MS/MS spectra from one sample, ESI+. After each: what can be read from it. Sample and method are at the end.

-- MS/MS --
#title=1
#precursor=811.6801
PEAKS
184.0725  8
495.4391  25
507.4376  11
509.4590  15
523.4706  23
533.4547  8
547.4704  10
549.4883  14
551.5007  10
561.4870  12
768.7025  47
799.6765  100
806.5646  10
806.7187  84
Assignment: Tentative composition C50H92NaO6+. It comes off at 605 s.
Assigned peaks: 509.4590 = C32H61O4+

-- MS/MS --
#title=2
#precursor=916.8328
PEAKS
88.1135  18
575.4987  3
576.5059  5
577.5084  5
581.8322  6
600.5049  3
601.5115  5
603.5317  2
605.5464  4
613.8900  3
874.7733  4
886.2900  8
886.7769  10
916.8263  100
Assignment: Tentative composition C58H110NO6+. This scan alone may not settle the call. It comes off at 616 s.

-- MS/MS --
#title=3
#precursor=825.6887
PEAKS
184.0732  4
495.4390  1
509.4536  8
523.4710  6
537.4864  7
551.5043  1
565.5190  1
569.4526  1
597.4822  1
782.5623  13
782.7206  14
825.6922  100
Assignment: Tentative composition C51H94NaO6+. Another ion of the same compound would help confirm this. It comes off at 613 s.

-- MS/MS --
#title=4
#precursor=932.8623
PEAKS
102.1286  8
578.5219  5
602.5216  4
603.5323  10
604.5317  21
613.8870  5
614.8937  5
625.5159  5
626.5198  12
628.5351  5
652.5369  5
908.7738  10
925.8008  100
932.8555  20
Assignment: Ion formula C59H114NO6+; adduct and structure open. This scan alone may not settle the call. Much of the strong signal is not assigned to this ion. It comes off at 627 s.

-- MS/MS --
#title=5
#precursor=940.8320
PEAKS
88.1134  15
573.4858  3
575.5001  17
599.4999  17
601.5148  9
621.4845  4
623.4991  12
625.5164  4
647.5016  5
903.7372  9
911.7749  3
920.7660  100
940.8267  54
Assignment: Tentative composition C60H110NO6+. Much of the strong signal is not assigned to this ion. It comes off at 607 s.

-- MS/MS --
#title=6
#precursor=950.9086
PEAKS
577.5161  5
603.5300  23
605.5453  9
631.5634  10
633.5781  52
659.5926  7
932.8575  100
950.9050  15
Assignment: Tentative composition C60H120NO6+. Much of the strong signal is not assigned to this ion. It comes off at 666 s.

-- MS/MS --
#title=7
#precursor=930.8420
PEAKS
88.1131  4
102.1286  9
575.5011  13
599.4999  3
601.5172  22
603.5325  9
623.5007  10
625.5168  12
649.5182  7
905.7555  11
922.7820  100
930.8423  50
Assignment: Tentative composition C59H112NO6+. Much of the strong signal is not assigned to this ion. It comes off at 617 s.

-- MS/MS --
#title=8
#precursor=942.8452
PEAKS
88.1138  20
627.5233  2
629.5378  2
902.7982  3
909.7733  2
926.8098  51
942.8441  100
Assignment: Tentative composition C60H110NO6+. The selected precursor is its M+2 isotope peak. It comes off at 619 s.

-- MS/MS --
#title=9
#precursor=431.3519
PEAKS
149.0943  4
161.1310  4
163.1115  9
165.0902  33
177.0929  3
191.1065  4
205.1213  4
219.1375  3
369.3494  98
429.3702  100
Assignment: Tentative composition C28H47O3+. It comes off at 667 s.
Assigned peaks: 369.3494 = C27H45+ loss of CH2O3; 165.0902 = C10H13O2+; 163.1115 = C11H15O+

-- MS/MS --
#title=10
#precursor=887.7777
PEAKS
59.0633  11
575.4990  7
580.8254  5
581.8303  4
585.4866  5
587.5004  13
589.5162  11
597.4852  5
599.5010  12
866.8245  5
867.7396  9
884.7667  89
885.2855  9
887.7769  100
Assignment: Ion formula C55H103N2O6+; adduct and structure open. Another ion of the same compound would help confirm this. It comes off at 613 s.

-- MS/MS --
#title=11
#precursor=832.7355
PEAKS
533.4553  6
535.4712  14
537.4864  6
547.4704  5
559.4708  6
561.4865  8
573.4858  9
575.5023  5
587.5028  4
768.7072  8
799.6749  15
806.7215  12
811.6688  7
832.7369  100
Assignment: Ion formula C52H98NO6+; adduct and structure open. Likely class: Glycerolipids. It comes off at 605 s.
Assigned peaks: 832.7369 = precursor; 806.7215 = C50H96NO6+ loss of C2H2; 768.7072 = C47H94NO6+ loss of C5H4; 587.5028 = C38H67O4+; 575.5023 = C37H67O4+; 573.4858 = C37H65O4+; 561.4865 = C36H65O4+; 559.4708 = C36H63O4+; 547.4704 = C35H63O4+; 537.4864 = C34H65O4+; 535.4712 = C34H63O4+; 533.4553 = C34H61O4+

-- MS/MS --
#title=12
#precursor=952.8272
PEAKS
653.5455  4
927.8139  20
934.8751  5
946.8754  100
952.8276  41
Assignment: Ion formula C61H110NO6+; adduct and structure open. This scan alone may not settle the call. Much of the strong signal is not assigned to this ion. It comes off at 639 s.

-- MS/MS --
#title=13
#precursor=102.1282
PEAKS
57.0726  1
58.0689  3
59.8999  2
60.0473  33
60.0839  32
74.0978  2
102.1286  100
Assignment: Tentative composition C6H16N+. May be an in-source fragment. It comes off at 666 s.

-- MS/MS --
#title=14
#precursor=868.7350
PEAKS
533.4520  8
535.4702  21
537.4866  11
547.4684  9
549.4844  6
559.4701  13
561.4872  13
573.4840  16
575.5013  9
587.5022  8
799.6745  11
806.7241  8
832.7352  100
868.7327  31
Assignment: Tentative composition C55H98NO6+. It comes off at 605 s.

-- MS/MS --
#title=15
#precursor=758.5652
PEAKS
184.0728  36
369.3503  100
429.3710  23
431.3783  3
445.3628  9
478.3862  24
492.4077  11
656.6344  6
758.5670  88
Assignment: Tentative composition C42H81NO8P+. It comes off at 668 s.
Assigned peaks: 758.5670 = precursor; 429.3710 = C29H49O2+; 369.3503 = C27H45+; 184.0728 = C5H15NO4P+

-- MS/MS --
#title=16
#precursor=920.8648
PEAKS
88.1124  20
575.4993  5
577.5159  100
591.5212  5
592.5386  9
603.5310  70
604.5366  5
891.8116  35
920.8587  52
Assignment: Likely formula C58H110O6 ([M+NH4]+, ion C58H114NO6+). It comes off at 638 s.
Assigned peaks: 920.8587 = precursor; 577.5159 = C37H69O4+

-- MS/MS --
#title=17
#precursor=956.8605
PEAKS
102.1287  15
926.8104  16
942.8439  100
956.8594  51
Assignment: Tentative composition C61H114NO6+. This scan alone may not settle the call. It comes off at 619 s.
Assigned peaks: 956.8594 = precursor; 942.8439 = C60H112NO6+ loss of CH2; 926.8104 = C59H108NO6+ loss of C2H6

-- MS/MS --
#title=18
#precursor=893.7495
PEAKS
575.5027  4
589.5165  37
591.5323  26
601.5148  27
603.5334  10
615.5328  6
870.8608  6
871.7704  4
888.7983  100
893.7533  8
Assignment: Ion formula C56H102NaO6+; adduct and structure open. Another ion of the same compound would help confirm this. Much of the strong signal is not assigned to this ion. It comes off at 637 s.

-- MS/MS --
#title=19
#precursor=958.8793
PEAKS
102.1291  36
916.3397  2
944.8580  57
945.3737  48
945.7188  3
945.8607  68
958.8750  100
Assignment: Tentative composition C61H116NO6+. This scan alone may not settle the call. It comes off at 629 s.

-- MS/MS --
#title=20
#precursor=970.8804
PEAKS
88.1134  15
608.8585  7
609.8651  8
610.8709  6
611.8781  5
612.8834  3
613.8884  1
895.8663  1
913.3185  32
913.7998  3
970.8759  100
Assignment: Tentative composition C62H116NO6+. It comes off at 632 s.

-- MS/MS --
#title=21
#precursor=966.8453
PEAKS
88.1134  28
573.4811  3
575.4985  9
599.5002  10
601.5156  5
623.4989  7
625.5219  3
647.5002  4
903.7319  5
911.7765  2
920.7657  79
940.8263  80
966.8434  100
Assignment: Tentative composition C62H112NO6+. It comes off at 607 s.

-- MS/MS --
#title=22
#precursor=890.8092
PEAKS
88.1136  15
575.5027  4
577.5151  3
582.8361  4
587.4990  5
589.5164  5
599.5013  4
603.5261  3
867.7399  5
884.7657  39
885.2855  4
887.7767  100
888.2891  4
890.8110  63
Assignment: Tentative composition C56H108NO6+. This scan alone may not settle the call. Much of the strong signal is not assigned to this ion. It comes off at 614 s.

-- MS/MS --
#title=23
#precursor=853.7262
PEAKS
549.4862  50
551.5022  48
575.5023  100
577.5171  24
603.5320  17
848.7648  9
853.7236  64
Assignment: Tentative composition C53H98NaO6+. It comes off at 626 s.

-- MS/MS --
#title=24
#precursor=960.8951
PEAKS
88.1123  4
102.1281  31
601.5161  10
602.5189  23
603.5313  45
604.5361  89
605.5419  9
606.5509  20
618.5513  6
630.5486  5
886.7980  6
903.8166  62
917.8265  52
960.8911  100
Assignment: Tentative composition C61H118NO6+. This scan alone may not settle the call. It comes off at 642 s.

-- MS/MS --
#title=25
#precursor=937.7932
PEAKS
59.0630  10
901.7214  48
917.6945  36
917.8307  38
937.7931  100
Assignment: Ion formula C59H105N2O6+; adduct and structure open. Another ion of the same compound would help confirm this. Much of the strong signal is not assigned to this ion. It comes off at 609 s.

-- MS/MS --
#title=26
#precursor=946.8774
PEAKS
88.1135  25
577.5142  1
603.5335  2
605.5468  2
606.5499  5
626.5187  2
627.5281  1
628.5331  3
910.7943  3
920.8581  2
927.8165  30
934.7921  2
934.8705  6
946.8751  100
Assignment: Tentative composition C60H116NO6+. This scan alone may not settle the call. It comes off at 639 s.

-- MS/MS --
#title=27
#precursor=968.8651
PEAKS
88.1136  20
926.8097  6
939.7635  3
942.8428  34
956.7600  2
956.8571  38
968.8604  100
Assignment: Tentative composition C62H114NO6+. It comes off at 619 s.
Assigned peaks: 968.8604 = precursor; 942.8428 = C60H112NO6+ loss of C2H2; 926.8097 = C59H108NO6+ loss of C3H6

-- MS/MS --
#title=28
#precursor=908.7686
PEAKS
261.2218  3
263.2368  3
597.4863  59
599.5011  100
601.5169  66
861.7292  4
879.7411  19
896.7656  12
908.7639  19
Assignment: Likely formula C58H98O6 ([M+NH4]+, ion C58H102NO6+). It comes off at 606 s.
Assigned peaks: 908.7639 = precursor; 879.7411 = C57H99O6+ loss of CH3N; 601.5169 = C39H69O4+; 599.5011 = C39H67O4+; 597.4863 = C39H65O4+

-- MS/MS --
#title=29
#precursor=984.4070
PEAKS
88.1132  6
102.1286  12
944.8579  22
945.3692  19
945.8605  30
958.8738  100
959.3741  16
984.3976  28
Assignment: Fragments with one fitting formula: 102.1286 C6H16N+, 88.1132 C5H14N+. It comes off at 630 s.

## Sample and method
Species: Homo sapiens
Material: plasma
Title: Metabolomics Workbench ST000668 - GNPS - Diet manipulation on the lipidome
